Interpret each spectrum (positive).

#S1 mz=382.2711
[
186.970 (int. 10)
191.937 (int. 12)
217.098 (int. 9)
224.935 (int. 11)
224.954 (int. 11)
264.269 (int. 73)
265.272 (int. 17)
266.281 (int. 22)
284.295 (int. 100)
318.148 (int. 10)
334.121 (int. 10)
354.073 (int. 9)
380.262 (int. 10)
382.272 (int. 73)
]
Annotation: A weak lead: SPBP 18:0;O2, C18H40NO5P, [M+H]+. RT 3.7 min.

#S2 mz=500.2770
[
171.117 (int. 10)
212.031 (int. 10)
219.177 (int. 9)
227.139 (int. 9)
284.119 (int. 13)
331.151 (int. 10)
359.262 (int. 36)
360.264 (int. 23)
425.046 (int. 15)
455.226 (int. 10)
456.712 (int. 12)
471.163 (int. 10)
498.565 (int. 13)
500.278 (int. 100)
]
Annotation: Ion formula probably C25H43NO7P+. RT 3.7 min.

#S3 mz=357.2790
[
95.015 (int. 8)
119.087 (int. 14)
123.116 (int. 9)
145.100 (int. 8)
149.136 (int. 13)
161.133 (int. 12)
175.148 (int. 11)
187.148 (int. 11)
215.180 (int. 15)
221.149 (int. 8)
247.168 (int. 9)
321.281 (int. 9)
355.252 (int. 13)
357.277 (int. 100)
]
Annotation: Ion formula probably C24H37O2+. RT 3.8 min.

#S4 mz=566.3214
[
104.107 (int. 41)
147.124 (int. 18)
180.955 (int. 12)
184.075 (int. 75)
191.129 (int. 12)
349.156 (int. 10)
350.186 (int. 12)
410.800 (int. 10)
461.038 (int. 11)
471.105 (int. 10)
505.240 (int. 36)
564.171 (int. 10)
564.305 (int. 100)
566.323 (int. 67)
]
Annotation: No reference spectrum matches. No formula scored well. Small ions: 147.124 C5H15N4O+, 104.107 C5H14NO+. RT 3.9 min.

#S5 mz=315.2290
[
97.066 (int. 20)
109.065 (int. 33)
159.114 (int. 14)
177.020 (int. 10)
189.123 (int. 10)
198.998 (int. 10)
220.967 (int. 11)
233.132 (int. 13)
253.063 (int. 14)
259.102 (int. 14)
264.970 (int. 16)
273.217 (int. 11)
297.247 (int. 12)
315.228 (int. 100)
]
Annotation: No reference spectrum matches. No formula scored well. Mass differences fit C2H2O to 273.217. RT 4.0 min.

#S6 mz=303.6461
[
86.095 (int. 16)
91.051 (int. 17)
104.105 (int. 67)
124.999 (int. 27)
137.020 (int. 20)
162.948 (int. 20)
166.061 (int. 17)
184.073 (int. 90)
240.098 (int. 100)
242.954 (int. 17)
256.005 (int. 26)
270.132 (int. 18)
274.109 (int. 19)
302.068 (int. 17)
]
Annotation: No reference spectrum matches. No formula scored well. Small ions: 86.095 C5H12N+. RT 4.0 min.

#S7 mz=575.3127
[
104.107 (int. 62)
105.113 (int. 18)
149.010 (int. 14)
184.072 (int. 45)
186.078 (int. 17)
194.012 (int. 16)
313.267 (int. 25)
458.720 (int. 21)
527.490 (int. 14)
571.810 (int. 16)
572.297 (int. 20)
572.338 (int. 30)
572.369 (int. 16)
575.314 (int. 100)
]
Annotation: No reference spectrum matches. No formula scored well. Small ions: 105.113 C3H13N4+, 104.107 C5H14NO+. RT 4.2 min.

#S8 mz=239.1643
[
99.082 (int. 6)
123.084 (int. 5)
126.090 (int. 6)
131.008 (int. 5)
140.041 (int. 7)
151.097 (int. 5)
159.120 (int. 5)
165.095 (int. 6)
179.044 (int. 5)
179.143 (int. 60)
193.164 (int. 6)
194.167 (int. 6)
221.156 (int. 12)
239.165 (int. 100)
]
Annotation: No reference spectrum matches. Tentative formulas, best first: C14H23O3+ (20% of fragment height). Mass differences fit C2H4O2 to 179.143. RT 4.4 min.

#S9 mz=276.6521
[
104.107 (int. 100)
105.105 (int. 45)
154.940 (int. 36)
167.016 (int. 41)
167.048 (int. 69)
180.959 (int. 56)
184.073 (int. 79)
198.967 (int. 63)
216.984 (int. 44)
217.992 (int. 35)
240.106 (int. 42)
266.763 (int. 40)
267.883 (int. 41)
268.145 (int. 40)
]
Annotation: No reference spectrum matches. No formula scored well. RT 4.4 min.

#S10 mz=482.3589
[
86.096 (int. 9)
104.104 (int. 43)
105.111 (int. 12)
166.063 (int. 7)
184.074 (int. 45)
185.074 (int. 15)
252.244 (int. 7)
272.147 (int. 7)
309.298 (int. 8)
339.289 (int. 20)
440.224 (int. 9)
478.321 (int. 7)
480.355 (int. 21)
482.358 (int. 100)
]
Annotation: Ion formula probably C24H53NO6P+. This spectrum alone may not be enough to confirm it. RT 4.7 min.

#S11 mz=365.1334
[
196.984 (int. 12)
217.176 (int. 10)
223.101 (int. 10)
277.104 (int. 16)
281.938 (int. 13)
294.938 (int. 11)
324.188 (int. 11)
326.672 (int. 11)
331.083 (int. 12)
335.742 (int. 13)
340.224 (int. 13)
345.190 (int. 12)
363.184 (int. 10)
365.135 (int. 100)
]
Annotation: Ion formula probably C20H22NaO5+. Another ion of the same compound would help confirm this. RT 4.8 min.

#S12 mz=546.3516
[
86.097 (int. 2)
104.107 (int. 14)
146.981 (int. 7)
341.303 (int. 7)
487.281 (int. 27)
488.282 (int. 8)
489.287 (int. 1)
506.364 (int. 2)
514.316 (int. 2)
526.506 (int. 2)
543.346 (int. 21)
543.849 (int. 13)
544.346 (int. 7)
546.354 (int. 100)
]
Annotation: Likely the lipid LPC 18:0 (C26H54NO7P, [M+Na]+). RT 5.4 min.
Peaks:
- 104.107: C5H14NO+
- 146.981: C2H5NaO4P+
- 341.303: C21H41O3+
- 487.281: C23H45NaO7P+ (loss of C3H9N)
- 546.354: C26H54NNaO7P+ precursor

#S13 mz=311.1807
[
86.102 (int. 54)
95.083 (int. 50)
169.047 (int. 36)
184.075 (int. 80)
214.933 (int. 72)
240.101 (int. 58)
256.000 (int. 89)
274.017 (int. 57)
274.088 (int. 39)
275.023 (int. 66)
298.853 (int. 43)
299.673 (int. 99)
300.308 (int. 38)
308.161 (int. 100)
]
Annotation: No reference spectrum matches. No formula scored well. RT 5.4 min.

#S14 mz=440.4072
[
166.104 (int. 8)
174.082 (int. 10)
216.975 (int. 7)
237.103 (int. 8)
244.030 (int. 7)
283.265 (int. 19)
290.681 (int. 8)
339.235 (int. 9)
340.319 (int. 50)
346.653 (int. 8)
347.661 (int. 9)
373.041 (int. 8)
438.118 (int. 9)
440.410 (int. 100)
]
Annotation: Ion formula probably C27H54NO3+. This scan alone may not settle the call. RT 5.5 min.

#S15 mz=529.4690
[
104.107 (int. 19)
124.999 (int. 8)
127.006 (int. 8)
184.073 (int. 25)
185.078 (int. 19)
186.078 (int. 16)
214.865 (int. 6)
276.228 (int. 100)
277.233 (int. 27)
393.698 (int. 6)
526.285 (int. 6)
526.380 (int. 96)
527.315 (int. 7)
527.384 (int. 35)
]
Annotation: The ion is C32H62N2NaO2+. Another ion of the same compound would help confirm this. Much of the strong signal is not assigned to this ion. RT 5.5 min.

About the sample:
Organism: Mus musculus
Mass spectrometer: maXis
Run details: health: autism spectrum disorder model
Data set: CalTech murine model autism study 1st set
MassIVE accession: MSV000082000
